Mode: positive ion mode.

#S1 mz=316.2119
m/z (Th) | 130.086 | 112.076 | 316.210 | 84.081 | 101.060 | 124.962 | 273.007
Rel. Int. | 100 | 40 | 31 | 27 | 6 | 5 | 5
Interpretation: Likely formula C16H29NO5 ([M+H]+, ion C16H30NO5+). It comes off at 171 s.
Fragment ions: 316.210: C16H30NO5+ precursor; 130.086: C6H12NO2+; 112.076: C6H10NO+; 101.060: C5H9O2+; 84.081: C5H10N+

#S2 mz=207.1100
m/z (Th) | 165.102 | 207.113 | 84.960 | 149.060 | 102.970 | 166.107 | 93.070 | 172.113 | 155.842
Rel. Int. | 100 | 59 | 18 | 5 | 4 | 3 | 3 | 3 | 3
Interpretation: Likely formula C11H14N2O2 ([M+H]+, ion C11H15N2O2+). It comes off at 171 s.
Fragment ions: 207.113: C11H15N2O2+ precursor; 165.102: C9H13N2O+ (C2H2O lost); 149.060: C9H9O2+ (C2H6N2 lost)

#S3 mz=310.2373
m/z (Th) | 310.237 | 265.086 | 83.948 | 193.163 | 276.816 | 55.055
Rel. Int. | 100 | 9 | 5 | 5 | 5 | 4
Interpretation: Tentative composition C18H32NO3+. A better scan would help confirm this. It comes off at 172 s.

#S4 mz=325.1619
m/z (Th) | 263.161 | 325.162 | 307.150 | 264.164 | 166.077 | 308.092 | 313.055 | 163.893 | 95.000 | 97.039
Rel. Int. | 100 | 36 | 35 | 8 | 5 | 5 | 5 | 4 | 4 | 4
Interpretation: The ion is C15H26NaO6+. A better scan would help confirm this. It comes off at 177 s.
Fragment ions: 325.162: C15H26NaO6+ precursor; 263.161: C14H24NaO3+ (CH2O3 lost)

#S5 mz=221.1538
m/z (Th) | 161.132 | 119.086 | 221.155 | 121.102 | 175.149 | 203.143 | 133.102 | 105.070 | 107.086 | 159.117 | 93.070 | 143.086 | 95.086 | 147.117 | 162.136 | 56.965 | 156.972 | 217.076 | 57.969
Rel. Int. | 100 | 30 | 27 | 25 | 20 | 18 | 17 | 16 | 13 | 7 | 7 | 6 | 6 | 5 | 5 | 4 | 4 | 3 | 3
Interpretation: Likely formula C14H20O2 ([M+H]+, ion C14H21O2+). It comes off at 178 s.
Fragment ions: 221.155: C14H21O2+ precursor; 203.143: C14H19O+ (H2O lost); 175.149: C13H19+ (CH2O2 lost); 161.132: C12H17+ (C2H4O2 lost); 159.117: C12H15+ (C2H6O2 lost); 147.117: C11H15+ (C3H6O2 lost); 143.086: C11H11+ (C3H10O2 lost); 133.102: C10H13+ (C4H8O2 lost); 121.102: C9H13+; 119.086: C9H11+; 107.086: C8H11+; 105.070: C8H9+; 95.086: C7H11+; 93.070: C7H9+

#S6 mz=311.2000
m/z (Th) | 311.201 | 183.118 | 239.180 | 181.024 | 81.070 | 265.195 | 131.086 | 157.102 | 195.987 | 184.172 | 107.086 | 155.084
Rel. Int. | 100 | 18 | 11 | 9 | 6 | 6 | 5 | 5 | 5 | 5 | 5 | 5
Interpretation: Tentative composition C21H27O2+. It comes off at 179 s.
Structure candidates for C21H26O2 [M+H]+, most likely first: CC(=CCC=C(C)CC(=O)O)C=C1CCC(C)c2ccccc21: 0.16; C#CC1(O)CCC2(C)C(=CC=C3C4CCC(=O)C4(C)CCC32)C1: 0.04; CCC(C=C(C)C=Cc1ccccc1)=CC1C(C)OC(=O)C1C: 0.04; something else: 0.76
Fragment ions: 311.201: C21H27O2+ precursor; 265.195: C20H25+ (CH2O2 lost); 239.180: C18H23+ (C3H4O2 lost); 183.118: C14H15+; 157.102: C12H13+; 131.086: C10H11+; 107.086: C8H11+; 81.070: C6H9+

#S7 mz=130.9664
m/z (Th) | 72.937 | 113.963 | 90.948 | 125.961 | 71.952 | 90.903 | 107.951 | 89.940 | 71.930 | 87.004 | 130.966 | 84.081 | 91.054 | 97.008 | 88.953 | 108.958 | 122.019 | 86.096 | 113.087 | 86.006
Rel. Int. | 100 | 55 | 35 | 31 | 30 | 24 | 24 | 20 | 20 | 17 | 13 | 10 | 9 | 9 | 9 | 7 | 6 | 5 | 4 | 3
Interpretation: Likely inorganic or metal-containing ion. It comes off at 181 s.

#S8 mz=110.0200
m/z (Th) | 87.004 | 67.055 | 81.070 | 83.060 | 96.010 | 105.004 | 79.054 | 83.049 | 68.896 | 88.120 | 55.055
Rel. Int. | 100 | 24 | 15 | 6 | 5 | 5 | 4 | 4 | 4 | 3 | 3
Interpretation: Probably not a sample metabolite as such: magnesium adduct ion, MgC2H4N3O+. A better scan would help confirm this. It comes off at 181 s.

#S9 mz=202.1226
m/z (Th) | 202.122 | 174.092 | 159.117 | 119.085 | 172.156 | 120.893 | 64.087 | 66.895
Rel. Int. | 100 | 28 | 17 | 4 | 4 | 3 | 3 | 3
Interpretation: Tentative composition C13H16NO+. It comes off at 182 s.
Fragment ions: 202.122: C13H16NO+ precursor; 174.092: C11H12NO+ (C2H4 lost); 159.117: C12H15+ (HNCO lost); 119.085: C9H11+ (C4H5NO lost)

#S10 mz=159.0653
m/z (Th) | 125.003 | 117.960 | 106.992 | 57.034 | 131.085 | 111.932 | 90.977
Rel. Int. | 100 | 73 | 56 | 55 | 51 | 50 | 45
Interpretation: Tentative composition C7H11O4+. A better scan would help confirm this. It comes off at 182 s.

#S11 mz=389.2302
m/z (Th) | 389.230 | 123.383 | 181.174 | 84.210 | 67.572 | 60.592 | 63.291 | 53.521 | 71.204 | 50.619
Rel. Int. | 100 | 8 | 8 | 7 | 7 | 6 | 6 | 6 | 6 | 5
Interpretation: Tentative composition C21H34NaO5+. A better scan would help confirm this. It comes off at 184 s.

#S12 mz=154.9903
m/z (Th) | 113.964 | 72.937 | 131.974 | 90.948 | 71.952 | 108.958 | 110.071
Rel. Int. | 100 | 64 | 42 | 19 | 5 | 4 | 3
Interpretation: Likely inorganic or metal-containing ion. It comes off at 185 s.

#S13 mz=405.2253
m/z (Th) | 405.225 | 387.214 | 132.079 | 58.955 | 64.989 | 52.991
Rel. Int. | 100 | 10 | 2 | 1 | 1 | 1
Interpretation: Tentative composition C21H34NaO6+. It comes off at 186 s.
Structure candidates for C21H34O6 [M+Na]+, most likely first: Stemphyloxin I, CCC(CO)C1C(C)(O)C(=O)C2CC(C)(O)CC(C)C2C1(C)C(=O)C=CO: 0.33; Bicycloalternarene B, CC(=CCCC(C)(O)C1CC2=C(CCC(O)C2=O)O1)CCC(O)C(C)(C)O: 0.03; something else: 0.64
Fragment ions: 405.225: C21H34NaO6+ precursor; 387.214: C21H32NaO5+ (H2O lost)

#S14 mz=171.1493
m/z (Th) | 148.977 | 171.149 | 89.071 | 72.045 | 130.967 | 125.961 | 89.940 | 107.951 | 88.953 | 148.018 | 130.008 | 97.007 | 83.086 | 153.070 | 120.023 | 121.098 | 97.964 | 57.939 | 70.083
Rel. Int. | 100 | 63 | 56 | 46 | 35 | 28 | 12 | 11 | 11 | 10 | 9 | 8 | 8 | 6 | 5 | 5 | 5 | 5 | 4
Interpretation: Tentative composition C9H19N2O+. Much of the strong signal is not assigned to this ion. It comes off at 193 s.

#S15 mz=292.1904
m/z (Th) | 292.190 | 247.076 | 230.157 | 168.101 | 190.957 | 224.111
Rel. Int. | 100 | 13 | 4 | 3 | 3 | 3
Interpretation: Tentative composition C17H26NO3+. It comes off at 194 s.

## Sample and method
Source: Rattus
Acquired on: Q Exactive
Preparation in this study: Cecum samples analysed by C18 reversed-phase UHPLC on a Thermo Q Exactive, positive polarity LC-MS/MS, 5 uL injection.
Material: cecum
Method: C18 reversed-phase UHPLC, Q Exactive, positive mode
Study: SEED - Rat Cecum
Tags: SEED, CMI, rat, cecum
